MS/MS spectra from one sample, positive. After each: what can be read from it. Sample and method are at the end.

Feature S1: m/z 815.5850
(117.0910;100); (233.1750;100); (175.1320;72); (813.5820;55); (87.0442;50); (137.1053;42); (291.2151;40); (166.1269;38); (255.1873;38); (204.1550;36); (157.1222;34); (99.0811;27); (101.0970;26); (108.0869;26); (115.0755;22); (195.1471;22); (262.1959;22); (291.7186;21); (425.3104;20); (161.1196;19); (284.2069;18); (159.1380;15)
Small ions: 159.1380 C9H19O2+, 117.0910 C6H13O2+, 115.0755 C6H11O2+, 99.0811 C6H11O+, 87.0442 C4H7O2+. Formula: undetermined. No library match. Observed at 8.4 min.

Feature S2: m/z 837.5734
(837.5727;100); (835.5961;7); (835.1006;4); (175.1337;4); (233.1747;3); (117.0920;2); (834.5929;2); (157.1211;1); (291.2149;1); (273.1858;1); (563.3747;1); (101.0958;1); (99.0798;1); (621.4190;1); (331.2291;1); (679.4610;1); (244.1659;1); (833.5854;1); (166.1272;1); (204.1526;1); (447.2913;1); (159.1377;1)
Formula: undetermined. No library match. Observed at 8.4 min.

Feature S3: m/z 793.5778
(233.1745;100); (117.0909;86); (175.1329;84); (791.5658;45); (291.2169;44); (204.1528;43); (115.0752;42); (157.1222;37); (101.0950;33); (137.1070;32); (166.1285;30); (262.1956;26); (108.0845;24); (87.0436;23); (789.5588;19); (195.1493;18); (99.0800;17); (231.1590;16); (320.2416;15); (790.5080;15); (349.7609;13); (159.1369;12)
Small ions: 137.1070 C8H13N2+, 87.0436 C4H7O2+. Formula: undetermined. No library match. Observed at 8.4 min.

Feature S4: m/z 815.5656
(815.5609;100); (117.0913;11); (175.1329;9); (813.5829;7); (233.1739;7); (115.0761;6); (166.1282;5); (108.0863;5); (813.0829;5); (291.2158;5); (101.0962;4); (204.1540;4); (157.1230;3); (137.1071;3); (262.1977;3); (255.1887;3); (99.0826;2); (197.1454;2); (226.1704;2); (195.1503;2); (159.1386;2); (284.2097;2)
Small ions: 159.1386 C9H19O2+, 157.1230 C9H17O2+, 137.1071 C8H13N2+, 117.0913 C6H13O2+, 115.0761 C6H11O2+, 101.0962 C6H13O+. Formula: undetermined. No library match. Observed at 8.4 min.

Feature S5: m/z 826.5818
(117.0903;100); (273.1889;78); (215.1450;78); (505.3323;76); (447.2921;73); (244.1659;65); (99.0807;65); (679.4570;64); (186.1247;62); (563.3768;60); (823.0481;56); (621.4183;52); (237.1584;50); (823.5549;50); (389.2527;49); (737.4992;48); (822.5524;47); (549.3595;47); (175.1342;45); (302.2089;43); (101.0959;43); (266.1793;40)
Small ions: 99.0807 C6H11O+. Formula: undetermined. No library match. Observed at 8.4 min.

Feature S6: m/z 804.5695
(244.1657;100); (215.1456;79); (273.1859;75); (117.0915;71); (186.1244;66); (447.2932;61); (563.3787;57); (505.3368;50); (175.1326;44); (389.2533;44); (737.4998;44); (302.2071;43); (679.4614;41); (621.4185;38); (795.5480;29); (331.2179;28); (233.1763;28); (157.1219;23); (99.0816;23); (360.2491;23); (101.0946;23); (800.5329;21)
Small ions: 117.0915 C6H13O2+. Formula: undetermined. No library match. Observed at 8.4 min.

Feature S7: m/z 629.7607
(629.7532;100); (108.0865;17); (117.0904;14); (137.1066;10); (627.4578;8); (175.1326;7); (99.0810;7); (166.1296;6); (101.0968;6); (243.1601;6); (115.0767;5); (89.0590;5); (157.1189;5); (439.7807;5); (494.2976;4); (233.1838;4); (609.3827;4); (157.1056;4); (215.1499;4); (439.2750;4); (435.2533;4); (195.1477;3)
Small ions: 101.0968 C6H13O+, 99.0810 C6H11O+. Formula: undetermined. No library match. Observed at 8.4 min.

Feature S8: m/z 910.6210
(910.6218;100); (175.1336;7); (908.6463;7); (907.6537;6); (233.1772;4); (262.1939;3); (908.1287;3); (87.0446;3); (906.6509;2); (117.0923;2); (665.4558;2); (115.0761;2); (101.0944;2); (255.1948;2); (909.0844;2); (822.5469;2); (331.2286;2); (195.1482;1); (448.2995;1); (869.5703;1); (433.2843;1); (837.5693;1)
Small ions: 115.0761 C6H11O2+, 87.0446 C4H7O2+. Formula: undetermined. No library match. Observed at 8.5 min.

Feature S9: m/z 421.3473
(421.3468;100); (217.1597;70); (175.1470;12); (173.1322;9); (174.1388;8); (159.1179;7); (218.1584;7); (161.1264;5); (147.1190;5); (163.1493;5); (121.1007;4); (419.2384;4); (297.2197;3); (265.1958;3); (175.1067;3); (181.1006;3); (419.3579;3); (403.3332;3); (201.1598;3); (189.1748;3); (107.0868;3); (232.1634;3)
Ion formula probably C30H45O+. Observed at 8.5 min.
Assigned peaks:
  421.3468: precursor
  265.1958: C20H25+
  217.1597: C15H21O+
  181.1006: C14H13+
  173.1322: C13H17+
  163.1493: C12H19+
  159.1179: C12H15+
  121.1007: C9H13+

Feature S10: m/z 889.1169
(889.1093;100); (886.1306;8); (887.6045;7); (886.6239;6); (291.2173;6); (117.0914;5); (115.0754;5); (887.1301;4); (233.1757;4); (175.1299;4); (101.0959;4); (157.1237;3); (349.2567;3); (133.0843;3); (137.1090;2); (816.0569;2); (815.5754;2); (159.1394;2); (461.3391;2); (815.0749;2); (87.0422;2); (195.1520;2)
Small ions: 117.0914 C6H13O2+, 115.0754 C6H11O2+. Formula: undetermined. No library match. Observed at 8.5 min.

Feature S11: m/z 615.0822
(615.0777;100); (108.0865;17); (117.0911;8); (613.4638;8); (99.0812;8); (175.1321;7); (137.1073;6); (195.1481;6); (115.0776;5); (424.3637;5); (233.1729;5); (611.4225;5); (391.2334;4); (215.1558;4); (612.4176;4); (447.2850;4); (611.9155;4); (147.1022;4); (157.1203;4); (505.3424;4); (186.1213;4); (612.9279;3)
Small ions: 147.1022 C7H15O3+, 137.1073 C8H13N2+, 117.0911 C6H13O2+, 99.0812 C6H11O+. Formula: undetermined. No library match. Observed at 8.5 min.

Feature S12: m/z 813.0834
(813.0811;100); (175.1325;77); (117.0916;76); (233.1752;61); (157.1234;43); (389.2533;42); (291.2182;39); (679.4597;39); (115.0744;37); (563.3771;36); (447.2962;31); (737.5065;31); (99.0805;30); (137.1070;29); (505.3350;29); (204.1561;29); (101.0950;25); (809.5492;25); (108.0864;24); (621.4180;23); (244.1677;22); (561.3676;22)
Small ions: 137.1070 C8H13N2+, 117.0916 C6H13O2+, 99.0805 C6H11O+. Formula: undetermined. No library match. Observed at 8.5 min.

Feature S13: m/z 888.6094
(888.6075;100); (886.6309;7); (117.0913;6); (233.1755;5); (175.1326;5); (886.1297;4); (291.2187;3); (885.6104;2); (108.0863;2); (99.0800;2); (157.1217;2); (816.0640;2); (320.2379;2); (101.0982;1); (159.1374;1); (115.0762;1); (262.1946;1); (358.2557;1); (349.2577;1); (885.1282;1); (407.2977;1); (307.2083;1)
Small ions: 117.0913 C6H13O2+, 115.0762 C6H11O2+. Formula: undetermined. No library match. Observed at 8.5 min.

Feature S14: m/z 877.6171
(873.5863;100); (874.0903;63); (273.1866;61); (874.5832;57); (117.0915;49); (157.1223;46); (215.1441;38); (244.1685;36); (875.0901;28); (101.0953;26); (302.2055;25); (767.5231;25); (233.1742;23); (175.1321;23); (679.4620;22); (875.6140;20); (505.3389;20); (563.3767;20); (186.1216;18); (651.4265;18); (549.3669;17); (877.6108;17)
Small ions: 157.1223 C9H17O2+, 117.0915 C6H13O2+. Formula: undetermined. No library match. Observed at 8.5 min.

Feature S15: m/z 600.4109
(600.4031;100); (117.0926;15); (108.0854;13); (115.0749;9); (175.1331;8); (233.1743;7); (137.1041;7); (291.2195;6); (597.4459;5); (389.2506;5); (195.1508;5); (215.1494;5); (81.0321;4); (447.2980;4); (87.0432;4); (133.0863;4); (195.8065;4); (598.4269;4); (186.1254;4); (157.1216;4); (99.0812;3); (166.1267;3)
Small ions: 133.0863 C6H13O3+, 99.0812 C6H11O+. Formula: undetermined. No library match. Observed at 8.5 min.

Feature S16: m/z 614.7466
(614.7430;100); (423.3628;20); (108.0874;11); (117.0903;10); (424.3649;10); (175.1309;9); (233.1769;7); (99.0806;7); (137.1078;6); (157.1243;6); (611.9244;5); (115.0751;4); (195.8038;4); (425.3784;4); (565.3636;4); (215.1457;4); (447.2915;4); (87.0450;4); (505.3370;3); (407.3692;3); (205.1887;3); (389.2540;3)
Small ions: 137.1078 C8H13N2+, 99.0806 C6H11O+. Formula: undetermined. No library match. Observed at 8.5 min.

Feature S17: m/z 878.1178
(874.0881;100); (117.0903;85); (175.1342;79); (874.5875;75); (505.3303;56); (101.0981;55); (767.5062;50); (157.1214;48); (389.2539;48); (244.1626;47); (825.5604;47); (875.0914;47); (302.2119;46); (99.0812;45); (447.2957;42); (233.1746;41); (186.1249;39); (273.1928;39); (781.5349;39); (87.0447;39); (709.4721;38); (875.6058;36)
Small ions: 99.0812 C6H11O+, 87.0447 C4H7O2+. Formula: undetermined. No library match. Observed at 8.5 min.

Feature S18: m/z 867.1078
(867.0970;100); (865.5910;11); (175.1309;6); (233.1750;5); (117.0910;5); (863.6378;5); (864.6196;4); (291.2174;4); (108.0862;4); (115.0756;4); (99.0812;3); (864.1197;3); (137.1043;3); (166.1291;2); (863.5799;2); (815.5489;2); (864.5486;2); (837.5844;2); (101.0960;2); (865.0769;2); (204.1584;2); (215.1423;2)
Small ions: 117.0910 C6H13O2+, 115.0756 C6H11O2+, 101.0960 C6H13O+, 99.0812 C6H11O+. Formula: undetermined. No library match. Observed at 8.5 min.

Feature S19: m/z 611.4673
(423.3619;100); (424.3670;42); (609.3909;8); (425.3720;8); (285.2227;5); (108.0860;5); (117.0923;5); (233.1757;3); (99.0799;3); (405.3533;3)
Ion formula probably C39H63O5+. A better scan would help confirm this. Observed at 8.5 min.
Assigned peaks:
  423.3619: C30H47O+
  285.2227: C20H29O+

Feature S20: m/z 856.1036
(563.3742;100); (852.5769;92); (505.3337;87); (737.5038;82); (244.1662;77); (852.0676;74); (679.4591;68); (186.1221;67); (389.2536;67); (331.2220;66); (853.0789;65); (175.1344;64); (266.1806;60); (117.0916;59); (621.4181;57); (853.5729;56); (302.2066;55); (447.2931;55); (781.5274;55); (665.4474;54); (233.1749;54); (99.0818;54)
Small ions: 117.0916 C6H13O2+. Formula: undetermined. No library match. Observed at 8.5 min.

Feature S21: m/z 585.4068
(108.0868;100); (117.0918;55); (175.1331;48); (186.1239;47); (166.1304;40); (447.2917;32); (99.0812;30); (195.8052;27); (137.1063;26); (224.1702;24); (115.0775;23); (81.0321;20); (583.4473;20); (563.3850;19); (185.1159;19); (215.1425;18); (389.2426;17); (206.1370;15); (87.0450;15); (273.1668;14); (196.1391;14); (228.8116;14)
Small ions: 117.0918 C6H13O2+, 99.0812 C6H11O+. Formula: undetermined. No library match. Observed at 8.5 min.

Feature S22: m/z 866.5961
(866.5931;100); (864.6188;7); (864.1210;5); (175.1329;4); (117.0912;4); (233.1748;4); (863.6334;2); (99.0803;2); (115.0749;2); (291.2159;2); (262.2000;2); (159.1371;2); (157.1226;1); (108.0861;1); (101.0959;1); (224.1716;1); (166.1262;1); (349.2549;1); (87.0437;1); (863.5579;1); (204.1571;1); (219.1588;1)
Small ions: 157.1226 C9H17O2+, 117.0912 C6H13O2+, 87.0437 C4H7O2+. Formula: undetermined. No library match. Observed at 8.5 min.
